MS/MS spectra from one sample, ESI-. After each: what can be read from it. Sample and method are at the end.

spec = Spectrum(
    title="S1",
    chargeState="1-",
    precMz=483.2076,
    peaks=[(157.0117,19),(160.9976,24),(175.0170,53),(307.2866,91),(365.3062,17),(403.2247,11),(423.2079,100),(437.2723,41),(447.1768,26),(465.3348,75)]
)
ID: The ion is C20H35O13-. This scan alone may not settle the call. Some main peaks are unassigned, so the spectrum may be mixed. RT 2177 s. CE 35.

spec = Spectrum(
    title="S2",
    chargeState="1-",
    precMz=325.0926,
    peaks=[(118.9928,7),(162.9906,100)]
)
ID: Best ion formula, uncertain: C15H17O8-. This ion alone may not settle the call. Some main peaks are unassigned, so the spectrum may be mixed. RT 2179 s. CE 35.

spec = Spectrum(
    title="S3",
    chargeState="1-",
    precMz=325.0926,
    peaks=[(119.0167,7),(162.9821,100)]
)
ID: Best ion formula, uncertain: C15H17O8-. This ion alone may not settle the call. Some main peaks are unassigned, so the spectrum may be mixed. RT 2183 s. CE 35.

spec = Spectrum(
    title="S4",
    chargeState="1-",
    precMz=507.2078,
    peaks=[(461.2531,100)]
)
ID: The ion is C22H35O13-. This scan alone may not settle the call. Some main peaks are unassigned, so the spectrum may be mixed. RT 2190 s. CE 35.

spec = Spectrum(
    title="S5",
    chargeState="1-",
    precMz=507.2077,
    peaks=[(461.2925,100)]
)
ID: The ion is C22H35O13-. This scan alone may not settle the call. Some main peaks are unassigned, so the spectrum may be mixed. RT 2192 s. CE 35.

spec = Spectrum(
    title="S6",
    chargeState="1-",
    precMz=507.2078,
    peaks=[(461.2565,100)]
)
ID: The ion is C22H35O13-. This scan alone may not settle the call. Some main peaks are unassigned, so the spectrum may be mixed. RT 2194 s. CE 35.

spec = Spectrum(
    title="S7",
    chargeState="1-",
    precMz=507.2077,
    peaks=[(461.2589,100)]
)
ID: The ion is C22H35O13-. This scan alone may not settle the call. Some main peaks are unassigned, so the spectrum may be mixed. RT 2196 s. CE 35.

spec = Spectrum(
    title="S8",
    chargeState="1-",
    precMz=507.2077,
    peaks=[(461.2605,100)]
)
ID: The ion is C22H35O13-. This scan alone may not settle the call. Some main peaks are unassigned, so the spectrum may be mixed. RT 2198 s. CE 35.

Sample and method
Listed for the study as a whole: Petroselinum crispum, blank sample
Acquired on: LTQ-FT (Thermo Fisher Scientific)
This injection: treatment: cultivation shelf grown; cultivar: Paramount; organism: Petroselinum crispum
Study: LC-MS analysis of parsley
